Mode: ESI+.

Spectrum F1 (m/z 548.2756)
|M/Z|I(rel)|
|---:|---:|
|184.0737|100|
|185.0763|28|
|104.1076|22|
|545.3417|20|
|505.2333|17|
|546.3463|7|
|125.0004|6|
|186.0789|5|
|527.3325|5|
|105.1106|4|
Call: Best ion formula, uncertain: C27H44NNaO7P+. Likely class: Glycerophospholipids. This scan alone may not settle the call. Estimated probability 0.87. RT = 6.3 min

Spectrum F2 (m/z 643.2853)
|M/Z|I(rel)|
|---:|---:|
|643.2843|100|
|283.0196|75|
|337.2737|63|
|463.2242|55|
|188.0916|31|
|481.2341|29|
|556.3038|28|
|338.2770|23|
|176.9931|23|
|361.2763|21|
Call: Mass differences fit C6H10O5 to 481.2341, C6H12O6 to 463.2242. Tentatively the lipid LPI 20:4 (C29H49O12P, [M+Na]+). Estimated probability 0.54. RT = 6.1 min

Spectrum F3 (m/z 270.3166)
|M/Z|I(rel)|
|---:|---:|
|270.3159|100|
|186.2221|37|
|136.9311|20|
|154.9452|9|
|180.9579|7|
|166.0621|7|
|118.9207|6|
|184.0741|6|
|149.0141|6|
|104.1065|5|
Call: The ion is C18H40N+. This scan alone may not settle the call. RT = 6.3 min

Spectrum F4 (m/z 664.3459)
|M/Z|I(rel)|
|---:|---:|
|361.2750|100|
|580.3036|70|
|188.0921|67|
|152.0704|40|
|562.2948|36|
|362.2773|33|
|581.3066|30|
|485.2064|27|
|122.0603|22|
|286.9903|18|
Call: Ion C31H55NO12P+, likely [M+H]+ of C31H54NO12P; structure open. Estimated probability 0.80. RT = 6.1 min.
Candidates for C31H54NO12P [M+H]+, with the chance of each: CCCCCC=CCC=CCC=CCC=CCCCC(=O)OC(CO)COP(=O)(O)OCCNCC1(O)OCC(O)C(O)C1O (in silico) 0.13; CCCCCC=CCC=CCC=CCC=CCCCC(=O)OCC(O)COP(=O)(O)OCCNCC1(O)OCC(O)C(O)C1O (in silico) 0.06; none of these 0.81

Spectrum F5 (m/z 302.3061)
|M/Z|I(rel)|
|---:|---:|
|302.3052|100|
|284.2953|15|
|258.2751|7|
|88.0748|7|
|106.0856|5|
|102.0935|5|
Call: Mass differences fit H2O to 284.2953. Ion C18H40NO2+, likely [M+H]+ of C18H39NO2; structure open. RT = 6.0 min

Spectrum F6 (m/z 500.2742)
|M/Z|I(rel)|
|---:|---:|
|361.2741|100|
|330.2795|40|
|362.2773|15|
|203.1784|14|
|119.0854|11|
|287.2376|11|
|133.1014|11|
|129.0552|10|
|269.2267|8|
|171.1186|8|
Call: Best ion formula, uncertain: C27H38N3O6+. This scan alone may not settle the call. RT = 6.2 min

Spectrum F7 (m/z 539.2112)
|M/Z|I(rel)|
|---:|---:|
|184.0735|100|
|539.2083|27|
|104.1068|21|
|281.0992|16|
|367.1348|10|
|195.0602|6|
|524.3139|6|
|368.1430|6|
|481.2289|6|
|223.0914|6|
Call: By mass alone: 104.1068 C5H14NO+. Possible markers: 104.1068 (choline). Formula: undetermined. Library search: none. RT = 6.0 min

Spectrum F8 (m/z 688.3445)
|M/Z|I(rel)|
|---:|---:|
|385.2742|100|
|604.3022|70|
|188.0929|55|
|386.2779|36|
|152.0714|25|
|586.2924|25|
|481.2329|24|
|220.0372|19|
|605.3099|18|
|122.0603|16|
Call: [M+H]+ of C33H54NO12P; a weak lead is CCC=CCC=CCC=CCC=CCC=CCC=CCCC(=O)OC(CO)COP(=O)(O)OCCNCC1(O)OCC(O)C(O)C1O or something close to it. Estimated probability 0.51. RT = 6.1 min.
Candidates for C33H54NO12P [M+H]+, with the chance of each: CCC=CCC=CCC=CCC=CCC=CCC=CCCC(=O)OC(CO)COP(=O)(O)OCCNCC1(O)OCC(O)C(O)C1O 0.37; CCC=CCC=CCC=CCC=CCC=CCC=CCCC(=O)OCC(O)COP(=O)(O)OCCNCC1(O)OCC(O)C(O)C1O 0.33; none of these 0.30

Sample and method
Organism or sample type: Mus musculus
Acquired on: maXis
Study design: Mice on normal chow or a protein restricted diet were gavaged with one of three isotopically labeled conjugated bile acids (Leu-CA, Phe-CA, Tyr-CA). Liver, small intestine and colon were extracted and analysed by LC-MS/MS to follow bile acid metabolism across tissues and diets.
Preparation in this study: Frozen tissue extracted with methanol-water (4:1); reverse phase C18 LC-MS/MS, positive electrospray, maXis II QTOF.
Medium: protein restricted
Treatment: gavage of labeled Tyr-CA
Latitude and longitude as deposited: 32.88 N, 117.23 W
Material: liver
Extract: methanol-water (4:1)
Method: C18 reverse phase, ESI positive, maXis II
Sex: male
Study: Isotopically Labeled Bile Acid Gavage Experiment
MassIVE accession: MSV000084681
